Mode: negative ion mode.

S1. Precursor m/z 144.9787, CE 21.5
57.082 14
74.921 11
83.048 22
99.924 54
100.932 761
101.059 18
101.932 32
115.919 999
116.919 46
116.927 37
Likely inorganic or metal-containing ion. The spectrum may be mixed. Elutes at 21 s.

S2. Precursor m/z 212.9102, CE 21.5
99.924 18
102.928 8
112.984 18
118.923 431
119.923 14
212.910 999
Likely inorganic or metal-containing ion. Elutes at 23 s.

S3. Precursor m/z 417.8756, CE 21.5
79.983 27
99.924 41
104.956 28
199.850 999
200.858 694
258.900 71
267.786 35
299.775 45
Likely inorganic or metal-containing ion. Elutes at 24 s.

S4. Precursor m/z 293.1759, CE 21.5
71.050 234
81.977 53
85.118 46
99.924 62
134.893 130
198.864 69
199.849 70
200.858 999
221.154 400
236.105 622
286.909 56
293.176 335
C17H25O4-; most likely C17H26O4 as [M-H]-. No structure assigned. The spectrum may be mixed. Elutes at 20 s.
Assigned peaks: m/z 71.050 C4H7O- | m/z 221.154 C14H21O2- (C3H4O2 lost) | m/z 236.105 C13H16O4-• | m/z 293.176 C17H25O4- precursor

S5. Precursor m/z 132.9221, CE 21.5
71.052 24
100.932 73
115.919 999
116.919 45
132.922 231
Likely inorganic or metal-containing ion. A better scan would help confirm this. Elutes at 22 s.

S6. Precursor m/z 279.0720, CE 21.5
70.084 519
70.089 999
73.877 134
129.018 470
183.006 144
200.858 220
Ion formula C10H15O9-; adduct and structure open. A better scan would help confirm this. Much of the strong signal is not assigned to this ion. Elutes at 20 s.

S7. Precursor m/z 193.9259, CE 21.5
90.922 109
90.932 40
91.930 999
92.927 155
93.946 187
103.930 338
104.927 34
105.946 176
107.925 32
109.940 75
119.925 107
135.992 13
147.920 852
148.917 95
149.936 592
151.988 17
Likely inorganic or metal-containing ion. Elutes at 23 s.

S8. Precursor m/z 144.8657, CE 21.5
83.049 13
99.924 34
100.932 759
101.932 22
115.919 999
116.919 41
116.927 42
Likely inorganic or metal-containing ion. The spectrum may be mixed. Elutes at 24 s.

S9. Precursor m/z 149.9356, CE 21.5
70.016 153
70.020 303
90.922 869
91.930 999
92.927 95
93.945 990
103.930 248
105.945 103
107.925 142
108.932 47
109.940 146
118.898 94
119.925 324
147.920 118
Likely inorganic or metal-containing ion. Elutes at 25 s.

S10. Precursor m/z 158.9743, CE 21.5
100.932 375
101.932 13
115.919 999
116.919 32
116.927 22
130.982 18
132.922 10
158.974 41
Likely inorganic or metal-containing ion. Elutes at 22 s.

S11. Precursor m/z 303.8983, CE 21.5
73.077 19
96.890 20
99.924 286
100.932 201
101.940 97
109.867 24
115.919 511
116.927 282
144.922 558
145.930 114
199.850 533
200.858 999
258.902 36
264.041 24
Likely inorganic or metal-containing ion. Elutes at 23 s.

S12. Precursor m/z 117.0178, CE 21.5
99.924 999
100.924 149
Likely inorganic or metal-containing ion. A better scan would help confirm this. The spectrum may be mixed. Elutes at 20 s.

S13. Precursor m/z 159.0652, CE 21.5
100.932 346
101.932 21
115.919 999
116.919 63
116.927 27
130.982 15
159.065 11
Likely inorganic or metal-containing ion. The spectrum may be mixed. Elutes at 20 s.

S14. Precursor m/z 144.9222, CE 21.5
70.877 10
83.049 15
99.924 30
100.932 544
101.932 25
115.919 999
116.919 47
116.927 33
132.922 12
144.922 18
Likely inorganic or metal-containing ion. Elutes at 21 s.

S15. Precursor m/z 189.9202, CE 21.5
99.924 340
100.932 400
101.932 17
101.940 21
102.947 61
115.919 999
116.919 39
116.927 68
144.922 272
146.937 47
Likely inorganic or metal-containing ion. Elutes at 23 s.

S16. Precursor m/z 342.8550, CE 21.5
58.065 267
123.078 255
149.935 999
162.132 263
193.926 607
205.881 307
Likely inorganic or metal-containing ion. Elutes at 23 s.

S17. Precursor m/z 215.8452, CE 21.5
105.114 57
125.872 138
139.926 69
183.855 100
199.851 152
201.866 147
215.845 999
Likely inorganic or metal-containing ion. Elutes at 21 s.

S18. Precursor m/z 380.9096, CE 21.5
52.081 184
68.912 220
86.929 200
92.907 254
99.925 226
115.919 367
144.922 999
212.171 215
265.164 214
Likely inorganic or metal-containing ion. Elutes at 19 s.

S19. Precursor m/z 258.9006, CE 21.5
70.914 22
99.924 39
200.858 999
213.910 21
Likely inorganic or metal-containing ion. A better scan would help confirm this. Elutes at 24 s.

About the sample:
Species: Solanum lycopersicum
Mass spectrometer: Thermo Q Exactive Plus Orbitrap
Sample metadata: extract: isopropanol/chloroform/methanol lipid extraction; material: roots; strain: Moneymaker; method: C30 reversed phase, negative mode; treatment: hypoxia (48 h waterlogging); chromatography: Reversed phase; Thermo Accucore C30 (150 x 2.1mm,2.6um)
Study: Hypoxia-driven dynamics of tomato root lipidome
